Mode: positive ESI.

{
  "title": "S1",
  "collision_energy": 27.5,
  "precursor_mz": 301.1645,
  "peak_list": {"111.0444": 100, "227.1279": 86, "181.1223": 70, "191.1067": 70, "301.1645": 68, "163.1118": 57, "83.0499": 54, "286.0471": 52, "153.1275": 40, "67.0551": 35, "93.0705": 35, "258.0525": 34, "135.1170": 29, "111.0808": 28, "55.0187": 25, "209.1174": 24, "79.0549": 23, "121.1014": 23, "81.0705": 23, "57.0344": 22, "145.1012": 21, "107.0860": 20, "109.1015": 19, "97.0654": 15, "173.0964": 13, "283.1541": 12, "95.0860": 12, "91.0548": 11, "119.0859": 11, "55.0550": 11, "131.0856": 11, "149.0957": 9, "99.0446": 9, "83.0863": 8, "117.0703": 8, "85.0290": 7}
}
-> Best ion formula, uncertain: C15H25O6+. Estimated probability 0.88.
Assigned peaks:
- 55.0187 = C3H3O+
- 55.0550 = C4H7+
- 57.0344 = C3H5O+
- 67.0551 = C5H7+
- 79.0549 = C6H7+
- 81.0705 = C6H9+
- 83.0499 = C5H7O+
- 83.0863 = C6H11+
- 85.0290 = C4H5O2+
- 91.0548 = C7H7+
- 93.0705 = C7H9+
- 95.0860 = C7H11+
- 97.0654 = C6H9O+
- 99.0446 = C5H7O2+
- 107.0860 = C8H11+
- 109.1015 = C8H13+
- 111.0444 = C6H7O2+
- 111.0808 = C7H11O+
- 117.0703 = C9H9+
- 119.0859 = C9H11+
- 121.1014 = C9H13+
- 131.0856 = C10H11+
- 135.1170 = C10H15+
- 145.1012 = C11H13+
- 149.0957 = C10H13O+
- 153.1275 = C10H17O+
- 163.1118 = C11H15O+
- 173.0964 = C12H13O+
- 181.1223 = C11H17O2+
- 191.1067 = C12H15O2+
- 209.1174 = C12H17O3+
- 227.1279 = C12H19O4+
- 283.1541 = C15H23O5+
- 301.1645 = precursor

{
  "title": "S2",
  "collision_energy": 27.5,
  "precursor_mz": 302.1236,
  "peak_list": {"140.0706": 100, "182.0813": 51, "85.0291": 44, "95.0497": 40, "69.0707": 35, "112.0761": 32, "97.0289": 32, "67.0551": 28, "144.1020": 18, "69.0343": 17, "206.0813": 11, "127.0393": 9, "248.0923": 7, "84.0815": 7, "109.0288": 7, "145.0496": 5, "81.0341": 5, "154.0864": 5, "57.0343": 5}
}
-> C13H20NO7+; most likely C13H19NO7 as [M+H]+. No structure assigned. Estimated probability 0.85.
Assigned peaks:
- 57.0343 = C3H5O+
- 67.0551 = C5H7+
- 69.0343 = C4H5O+
- 69.0707 = C5H9+
- 81.0341 = C5H5O+
- 84.0815 = C5H10N+
- 85.0291 = C4H5O2+
- 95.0497 = C6H7O+
- 97.0289 = C5H5O2+
- 109.0288 = C6H5O2+
- 112.0761 = C6H10NO+
- 127.0393 = C6H7O3+
- 140.0706 = C7H10NO2+
- 144.1020 = C7H14NO2+
- 145.0496 = C6H9O4+
- 154.0864 = C8H12NO2+
- 182.0813 = C9H12NO3+
- 206.0813 = C11H12NO3+
- 248.0923 = C13H14NO4+
Structure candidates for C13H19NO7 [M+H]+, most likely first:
- CCC1=C(C)C(=O)N(C2OC(CO)C(O)C(O)C2O)C1=O: 0.39
- other: 0.61

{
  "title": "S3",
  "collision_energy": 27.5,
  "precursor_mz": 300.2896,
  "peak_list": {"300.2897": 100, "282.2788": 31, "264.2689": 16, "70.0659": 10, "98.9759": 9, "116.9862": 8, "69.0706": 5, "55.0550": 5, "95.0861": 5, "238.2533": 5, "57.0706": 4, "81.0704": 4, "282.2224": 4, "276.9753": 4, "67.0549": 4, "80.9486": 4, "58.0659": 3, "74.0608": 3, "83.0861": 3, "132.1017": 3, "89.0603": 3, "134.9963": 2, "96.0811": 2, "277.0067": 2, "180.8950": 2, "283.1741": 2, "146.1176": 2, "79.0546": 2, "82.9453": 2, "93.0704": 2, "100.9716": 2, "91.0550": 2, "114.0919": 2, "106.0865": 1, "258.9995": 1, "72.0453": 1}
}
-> C18H38NO2+; most likely C18H37NO2 as [M+H]+. No structure assigned. Estimated probability 0.89.
Assigned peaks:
- 55.0550 = C4H7+
- 57.0706 = C4H9+
- 58.0659 = C3H8N+
- 67.0549 = C5H7+
- 69.0706 = C5H9+
- 70.0659 = C4H8N+
- 72.0453 = C3H6NO+
- 74.0608 = C3H8NO+
- 79.0546 = C6H7+
- 81.0704 = C6H9+
- 83.0861 = C6H11+
- 91.0550 = C7H7+
- 93.0704 = C7H9+
- 95.0861 = C7H11+
- 96.0811 = C6H10N+
- 106.0865 = C4H12NO2+
- 114.0919 = C6H12NO+
- 132.1017 = C6H14NO2+
- 146.1176 = C7H16NO2+
- 238.2533 = C16H32N+
- 264.2689 = C18H34N+
- 282.2788 = C18H36NO+
- 300.2897 = precursor

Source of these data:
Source given for the study: Pinellia ternata
Instrument: Q Exactive
Title: Reference metabolome of Pinellia ternata, several tissues, redundant spectra removed
